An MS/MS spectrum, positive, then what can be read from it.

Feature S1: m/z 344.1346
strong (>30%): 120.0809 195.0871 [C7H15O6+]
medium (5-30%): 121.0828 123.0452 136.0768 138.0650 144.0786 146.0585 150.0926 165.0547 [C9H9O3+] 166.0844 193.0444 196.0912 210.1056
Interpretation: Best ion formula, uncertain: C15H22NO8+. A better scan would help confirm this. Retention time: 2.1 min.

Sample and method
Source given for the study: food metagenome
MS platform: maXis
Study design: A test dataset of diverse food samples (plant, meat, dairy, fish, processed foods) analysed by untargeted LC-MS/MS for a food ontology and metabolomics workshop. Each run is a different food item; no experimental intervention is designed.
Preparation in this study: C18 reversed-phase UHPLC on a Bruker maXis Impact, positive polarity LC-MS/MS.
Method: maXis Impact C18 RP-UHPLC positive mode
Rerun: yes
Material: chocolate cake
Setting: food
Title: GFOP CMI workshop test data
Tags: CMI workshop
